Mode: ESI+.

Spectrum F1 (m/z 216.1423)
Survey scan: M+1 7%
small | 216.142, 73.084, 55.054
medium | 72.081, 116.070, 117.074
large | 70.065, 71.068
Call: Likely H-Pro-Val-OH, CC(C)C(NC(=O)C1CCCN1)C(=O)O or a close isomer (C10H18N2O3, [M+H]+). Class: Carboxylic acids and derivatives. The selected precursor is its M+1 isotope peak. RT = 5.4 min CE 50.

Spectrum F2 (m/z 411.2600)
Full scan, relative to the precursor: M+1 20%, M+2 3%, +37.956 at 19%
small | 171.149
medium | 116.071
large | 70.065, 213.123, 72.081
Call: Tentatively CC(C)C(N)C(=O)NC(C(=O)N1CCCC1C(=O)N1CCCC1C(=O)O)C(C)C or a related isomer (C20H34N4O5, [M+H]+). Class: Polypeptides. RT = 5.4 min CE 50.
Peak assignments: 70.065 C4H8N+ | 72.081 C4H10N+ | 116.071 C5H10NO2+ | 213.123 C10H17N2O3+ loss of C10H18N2O2
Structure candidates for C20H34N4O5 [M+H]+, most likely first: 0.56 CC(C)C(N)C(=O)NC(C(=O)N1CCCC1C(=O)N1CCCC1C(=O)O)C(C)C | 0.44 other

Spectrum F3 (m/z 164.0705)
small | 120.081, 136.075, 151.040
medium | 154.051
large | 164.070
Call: C9H10NO2+; most likely C9H9NO2 as [M+H]+. No structure assigned. RT = 5.4 min CE 50.

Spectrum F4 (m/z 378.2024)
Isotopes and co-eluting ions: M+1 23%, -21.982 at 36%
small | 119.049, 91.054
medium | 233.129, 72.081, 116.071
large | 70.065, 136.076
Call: Tentatively Pro-Tyr-Val, CC(C)C(NC(=O)C(Cc1ccc(O)cc1)NC(=O)C1CCCN1)C(=O)O or a related isomer (C19H27N3O5, [M+H]+). RT = 5.4 min CE 50.
Peak assignments: 70.065 C4H8N+ | 72.081 C4H10N+ | 116.071 C5H10NO2+ | 136.076 C8H10NO+ | 233.129 C13H17N2O2+ loss of C6H11NO3
Structure candidates for C19H27N3O5 [M+H]+, most likely first: 0.20 Pro-Tyr-Val, CC(C)C(NC(=O)C(Cc1ccc(O)cc1)NC(=O)C1CCCN1)C(=O)O | 0.07 Val-Tyr-Pro, CC(C)C(N)C(=O)NC(Cc1ccc(O)cc1)C(=O)N1CCCC1C(=O)O | 0.06 Tyr-Val-Pro, CC(C)C(NC(=O)C(N)Cc1ccc(O)cc1)C(=O)N1CCCC1C(=O)O | 0.67 other

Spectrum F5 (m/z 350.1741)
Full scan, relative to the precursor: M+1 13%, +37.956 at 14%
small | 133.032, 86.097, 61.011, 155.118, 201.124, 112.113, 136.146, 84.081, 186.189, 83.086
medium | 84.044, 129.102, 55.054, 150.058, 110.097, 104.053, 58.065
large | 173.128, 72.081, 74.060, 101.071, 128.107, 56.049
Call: Tentatively Thr-Val-Met, CSCCC(NC(=O)C(NC(=O)C(N)C(C)O)C(C)C)C(=O)O or a related isomer (C14H27N3O5S, [M+H]+). Class: Carboxylic acids and derivatives. RT = 5.5 min CE 50.
Peak assignments: 55.054 C4H7+ | 56.049 C3H6N+ | 58.065 C3H8N+ | 72.081 C4H10N+ | 74.060 C3H8NO+ | 84.044 C4H6NO+ | 86.097 C5H12N+ | 101.071 C4H9N2O+ | 104.053 C4H10NS+ | 110.097 C7H12N+ | 128.107 C7H14NO+ | 129.102 C6H13N2O+ | 133.032 C5H9O2S+ | 150.058 C5H12NO2S+ | 173.128 C8H17N2O2+ loss of C6H11NO3S
Structure candidates for C14H27N3O5S [M+H]+, most likely first: 0.68 Thr-Val-Met, CSCCC(NC(=O)C(NC(=O)C(N)C(C)O)C(C)C)C(=O)O | 0.05 Val-Thr-Met, CSCCC(NC(=O)C(NC(=O)C(N)C(C)C)C(C)O)C(=O)O | 0.27 other

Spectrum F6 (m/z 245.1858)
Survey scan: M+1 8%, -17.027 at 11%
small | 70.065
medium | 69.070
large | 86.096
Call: Tentatively H-Leu-Ile-OH, CCC(C)C(NC(=O)C(N)CC(C)C)C(=O)O or a related isomer (C12H24N2O3, [M+H]+). Class: Carboxylic acids and derivatives. RT = 5.5 min CE 50.
Peak assignments: 69.070 C5H9+ loss of C7H16N2O3 | 86.096 C5H12N+ loss of C7H13NO3

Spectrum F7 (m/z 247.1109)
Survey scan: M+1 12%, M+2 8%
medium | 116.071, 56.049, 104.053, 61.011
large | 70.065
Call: Likely Methionylproline, CSCCC(N)C(=O)N1CCCC1C(=O)O or a close isomer (C10H18N2O3S, [M+H]+). Class: Carboxylic acids and derivatives. RT = 5.5 min CE 50.
Peak assignments: 56.049 C3H6N+ loss of C7H13NO3S | 61.011 C2H5S+ loss of C8H14N2O3 | 70.065 C4H8N+ loss of C6H11NO3S | 104.053 C4H10NS+ loss of C6H9NO3 | 116.071 C5H10NO2+ loss of C5H9NOS
Structure candidates for C10H18N2O3S [M+H]+, most likely first: 0.73 Methionylproline, CSCCC(N)C(=O)N1CCCC1C(=O)O | 0.04 Prolyl-Methionine, CSCCC(NC(=O)C1CCCN1)C(=O)O | 0.23 other

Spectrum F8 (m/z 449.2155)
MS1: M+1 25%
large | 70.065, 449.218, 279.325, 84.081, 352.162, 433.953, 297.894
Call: C20H34KN4O5+; most likely C20H34N4O5 as [M+K]+. No structure assigned. Another ion of the same compound would help confirm this. RT = 5.5 min CE 50.
Peak assignments: 70.065 C4H8N+ | 84.081 C5H10N+ | 449.218 precursor

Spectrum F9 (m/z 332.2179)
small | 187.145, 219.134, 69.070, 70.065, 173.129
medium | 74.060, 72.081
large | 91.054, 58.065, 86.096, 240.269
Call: C15H30N3O5+; most likely C15H29N3O5 as [M+H]+. No structure assigned. A better scan would help confirm this. The spectrum may be mixed. RT = 5.5 min CE 50.
Peak assignments: 58.065 C3H8N+ | 72.081 C4H10N+ | 74.060 C3H8NO+ | 86.096 C5H12N+ | 91.054 C7H7+ | 187.145 C9H19N2O2+ loss of C6H11NO3
Structure candidates for C15H29N3O5 [M+H]+, most likely first: 0.45 Ile-Thr-Val, CCC(C)C(N)C(=O)NC(C(=O)NC(C(=O)O)C(C)C)C(C)O | 0.07 Leu-Thr-Val, CC(C)CC(N)C(=O)NC(C(=O)NC(C(=O)O)C(C)C)C(C)O | 0.48 other

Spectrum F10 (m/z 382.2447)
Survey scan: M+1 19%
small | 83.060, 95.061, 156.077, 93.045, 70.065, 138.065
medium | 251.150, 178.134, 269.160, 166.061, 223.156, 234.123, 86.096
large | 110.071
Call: Tentatively CCC(C)C(N)C(=O)NC(Cc1cnc[nH]1)C(=O)NC(CC(C)C)C(=O)O or a related isomer (C18H31N5O4, [M+H]+). Class: Polypeptides. RT = 5.5 min CE 50.
Peak assignments: 83.060 C4H7N2+ | 86.096 C5H12N+ | 95.061 C5H7N2+ | 110.071 C5H8N3+ | 166.061 C7H8N3O2+ | 178.134 C10H16N3+ | 223.156 C11H19N4O+ loss of C7H13NO3 | 234.123 C12H16N3O2+ loss of C6H16N2O2 | 251.150 C12H19N4O2+ loss of C6H13NO2 | 269.160 C12H21N4O3+ loss of C6H11NO
Structure candidates for C18H31N5O4 [M+H]+, most likely first: 0.15 CC(C)CC(N)C(=O)NC(Cc1cnc[nH]1)C(=O)NC(CC(C)C)C(=O)O | 0.09 CCC(C)C(NC(=O)C(Cc1cnc[nH]1)NC(=O)C(N)CC(C)C)C(=O)O | 0.05 CCC(C)C(N)C(=O)NC(Cc1cnc[nH]1)C(=O)NC(CC(C)C)C(=O)O | 0.04 CCC(C)C(N)C(=O)NC(Cc1cnc[nH]1)C(=O)NC(C(=O)O)C(C)CC | 0.67 other

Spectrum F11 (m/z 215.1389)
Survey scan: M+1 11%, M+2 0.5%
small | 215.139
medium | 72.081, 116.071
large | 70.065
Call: Likely H-Pro-Val-OH, CC(C)C(NC(=O)C1CCCN1)C(=O)O or a close isomer (C10H18N2O3, [M+H]+). Class: Carboxylic acids and derivatives. RT = 5.5 min CE 50.
Peak assignments: 70.065 C4H8N+ loss of C6H11NO3 | 72.081 C4H10N+ loss of C6H9NO3 | 116.071 C5H10NO2+ loss of C5H9NO | 215.139 precursor
Structure candidates for C10H18N2O3 [M+H]+, most likely first: 0.77 H-Pro-Val-OH, CC(C)C(NC(=O)C1CCCN1)C(=O)O | 0.23 other

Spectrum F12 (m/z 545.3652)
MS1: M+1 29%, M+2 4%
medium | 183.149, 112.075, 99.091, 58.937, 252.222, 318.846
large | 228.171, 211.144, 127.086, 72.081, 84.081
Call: By mass alone: 112.075 C6H10NO+, 99.091 C5H11N2+, 84.081 C5H10N+, 72.081 C4H10N+. Possible markers: 84.081 (lysine or pipecolate immonium). RT = 5.5 min CE 50.

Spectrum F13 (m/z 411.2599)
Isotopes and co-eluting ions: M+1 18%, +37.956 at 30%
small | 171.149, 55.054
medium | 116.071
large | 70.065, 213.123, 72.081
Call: Tentatively CC(C)C(N)C(=O)NC(C(=O)N1CCCC1C(=O)N1CCCC1C(=O)O)C(C)C or a related isomer (C20H34N4O5, [M+H]+). RT = 5.5 min CE 50.
Peak assignments: 70.065 C4H8N+ | 72.081 C4H10N+ | 116.071 C5H10NO2+ | 213.123 C10H17N2O3+ loss of C10H18N2O2
Structure candidates for C20H34N4O5 [M+H]+, most likely first: 0.56 CC(C)C(N)C(=O)NC(C(=O)N1CCCC1C(=O)N1CCCC1C(=O)O)C(C)C | 0.44 other

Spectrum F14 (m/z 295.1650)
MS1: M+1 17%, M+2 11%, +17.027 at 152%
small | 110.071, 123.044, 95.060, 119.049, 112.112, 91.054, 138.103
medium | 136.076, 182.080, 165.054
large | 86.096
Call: Tentatively H-Leu-Tyr-OH, CC(C)CC(N)C(=O)NC(Cc1ccc(O)cc1)C(=O)O or a related isomer (C15H22N2O4, [M+H]+). Class: Carboxylic acids and derivatives. RT = 5.5 min CE 50.
Peak assignments: 86.096 C5H12N+ | 136.076 C8H10NO+ loss of C7H13NO3 | 165.054 C9H9O3+ loss of C6H14N2O | 182.080 C9H12NO3+ loss of C6H11NO
Structure candidates for C15H22N2O4 [M+H]+, most likely first: 0.64 H-Leu-Tyr-OH, CC(C)CC(N)C(=O)NC(Cc1ccc(O)cc1)C(=O)O | 0.11 Ile-Tyr, CCC(C)C(N)C(=O)NC(Cc1ccc(O)cc1)C(=O)O | 0.25 other

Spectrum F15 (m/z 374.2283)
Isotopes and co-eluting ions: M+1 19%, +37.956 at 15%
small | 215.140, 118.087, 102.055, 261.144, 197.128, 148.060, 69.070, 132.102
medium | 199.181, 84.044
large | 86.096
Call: Tentatively Ile-Ile-Glu, CCC(C)C(N)C(=O)NC(C(=O)NC(CCC(=O)O)C(=O)O)C(C)CC or a related isomer (C17H31N3O6, [M+H]+). RT = 5.5 min CE 50.
Peak assignments: 84.044 C4H6NO+ | 86.096 C5H12N+ | 199.181 C11H23N2O+ loss of C6H9NO5 | 215.140 C10H19N2O3+ loss of C7H13NO3
Structure candidates for C17H31N3O6 [M+H]+, most likely first: 0.16 Ile-Ile-Glu, CCC(C)C(N)C(=O)NC(C(=O)NC(CCC(=O)O)C(=O)O)C(C)CC | 0.10 Leu-Leu-Glu, CC(C)CC(N)C(=O)NC(CC(C)C)C(=O)NC(CCC(=O)O)C(=O)O | 0.07 Ile-Leu-Glu, CCC(C)C(N)C(=O)NC(CC(C)C)C(=O)NC(CCC(=O)O)C(=O)O | 0.05 Leu-Ile-Glu, CCC(C)C(NC(=O)C(N)CC(C)C)C(=O)NC(CCC(=O)O)C(=O)O | 0.62 other

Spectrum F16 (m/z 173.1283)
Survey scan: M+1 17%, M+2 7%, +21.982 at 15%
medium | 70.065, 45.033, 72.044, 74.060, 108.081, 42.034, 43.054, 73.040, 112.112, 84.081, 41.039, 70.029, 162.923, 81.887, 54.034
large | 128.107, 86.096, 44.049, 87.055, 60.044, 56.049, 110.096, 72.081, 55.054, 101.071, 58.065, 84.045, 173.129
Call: C8H17N2O2+; most likely C8H16N2O2 as [M+H]+. No structure assigned. RT = 5.5 min CE 50.
Peak assignments: 41.039 C3H5+ loss of C5H12N2O2 | 42.034 C2H4N+ loss of C6H13NO2 | 43.054 C3H7+ loss of C5H10N2O2 | 44.049 C2H6N+ loss of C6H11NO2 | 45.033 C2H5O+ loss of C6H12N2O | 54.034 C3H4N+ loss of C5H13NO2 | 55.054 C4H7+ loss of C4H10N2O2 | 56.049 C3H6N+ loss of C5H11NO2 | 58.065 C3H8N+ loss of C5H9NO2 | 60.044 C2H6NO+ loss of C6H11NO | 70.029 C3H4NO+ loss of C5H13NO | 70.065 C4H8N+ loss of C4H9NO2 | 72.044 C3H6NO+ loss of C5H11NO | 72.081 C4H10N+ loss of C4H7NO2 | 73.040 C2H5N2O+ loss of C6H12O | 74.060 C3H8NO+ loss of C5H9NO | 84.045 C4H6NO+ loss of C4H11NO | 84.081 C5H10N+ loss of C3H7NO2 | 86.096 C5H12N+ loss of C3H5NO2 | 87.055 C3H7N2O+ loss of C5H10O | 101.071 C4H9N2O+ loss of C4H8O | 108.081 C7H10N+ loss of CH7NO2 | 110.096 C7H12N+ loss of CH5NO2 | 112.112 C7H14N+ loss of CH3NO2 | 128.107 C7H14NO+ loss of CH3NO | 173.129 precursor

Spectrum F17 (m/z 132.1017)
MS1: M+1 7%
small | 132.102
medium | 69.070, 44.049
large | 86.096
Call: Likely Leucine, CC(C)CC(N)C(=O)O or a close isomer (C6H13NO2, [M+H]+). Class: Carboxylic acids and derivatives. RT = 5.5 min CE 50.
Peak assignments: 44.049 C2H6N+ loss of C4H8O2 | 69.070 C5H9+ loss of CH5NO2 | 86.096 C5H12N+ loss of CH2O2 | 132.102 precursor
Structure candidates for C6H13NO2 [M+H]+, most likely first: 0.41 Leucine, CC(C)CC(N)C(=O)O | 0.59 other

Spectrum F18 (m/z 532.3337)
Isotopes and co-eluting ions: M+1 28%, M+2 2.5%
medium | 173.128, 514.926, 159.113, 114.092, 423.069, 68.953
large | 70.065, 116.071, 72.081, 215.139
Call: Candidate ion formulas, none certain: C24H46N5O8+ (78% of fragment height). By mass alone: 173.128 C8H17N2O2+, 159.113 C7H15N2O2+, 116.071 C5H10NO2+, 72.081 C4H10N+, 70.065 C4H8N+. Possible markers: 70.065 (proline immonium). RT = 5.5 min CE 50.

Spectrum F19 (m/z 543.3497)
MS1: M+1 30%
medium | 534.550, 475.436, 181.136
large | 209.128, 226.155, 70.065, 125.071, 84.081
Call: Candidate ion formulas, none certain: C25H47N6O7+ (79% of fragment height). Top candidate: [M+H]+ of C25H46N6O7. Under C25H47N6O7+: fragment formulas: 226.155 C11H20N3O2+, 209.128 C11H17N2O2+, 125.071 C6H9N2O+, 84.081 C5H10N+, 70.065 C4H8N+. RT = 5.5 min CE 50.

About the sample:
Instrument: Thermo Orbitrap Exploris 240
Run type: pooled QC
Run details: material: Bacterial cells
Data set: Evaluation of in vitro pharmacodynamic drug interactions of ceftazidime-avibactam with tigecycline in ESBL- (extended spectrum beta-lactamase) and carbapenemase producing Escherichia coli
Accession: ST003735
